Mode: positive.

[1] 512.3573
60.081	5	C3H10N+
73.029	4
86.096	5	C5H12N+
104.107	100	C5H14NO+
132.102	19	C6H14NO2+
512.358	43	C28H50NO7+ precursor
ID: [M+H]+ of C28H49NO7; probably LDGCC 18:3, CCC=CCC=CCC=CCCCCCCCC(=O)OCC(O)COC(OCC[N+](C)(C)C)C(=O)[O-] or a near isomer. This scan alone may not settle the call. Confidence 0.75. Retention 366 s.
Chance of each structure for C28H49NO7 [M+H]+: LDGCC 18:3, CCC=CCC=CCC=CCCCCCCCC(=O)OCC(O)COC(OCC[N+](C)(C)C)C(=O)[O-] (0.33); other (0.67)

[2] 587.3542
180.057	5	C13H8O+•
346.049	6
395.843	6
415.244	36	C23H36NaO5+
489.283	16
513.317	8	C29H46NaO6+
587.355	100	C32H52NaO8+ precursor
ID: Tentative composition C32H52NaO8+. Confidence 0.72. Retention 350 s.

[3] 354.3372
55.055	39	C4H7+
57.070	44	C4H9+
58.964	18
67.054	37	C5H7+
69.070	79	C5H9+
71.086	57	C5H11+
79.055	24	C6H7+
81.070	25	C6H9+
83.086	100	C6H11+
84.081	35	C5H10N+
88.112	37	C5H14N+
95.085	48	C7H11+
97.101	75	C7H13+
103.127	20
108.000	22
109.101	38	C8H13+
111.117	46	C8H15+
135.117	24	C10H15+
172.944	23
175.137	22
280.299	31	C19H38N+
284.295	99	C18H38NO+
336.363	27
ID: Tentative composition C22H44NO2+. Confidence 0.71. Retention 480 s.

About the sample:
Source given for the study: environmental samples
Acquired on: Q Exactive
Study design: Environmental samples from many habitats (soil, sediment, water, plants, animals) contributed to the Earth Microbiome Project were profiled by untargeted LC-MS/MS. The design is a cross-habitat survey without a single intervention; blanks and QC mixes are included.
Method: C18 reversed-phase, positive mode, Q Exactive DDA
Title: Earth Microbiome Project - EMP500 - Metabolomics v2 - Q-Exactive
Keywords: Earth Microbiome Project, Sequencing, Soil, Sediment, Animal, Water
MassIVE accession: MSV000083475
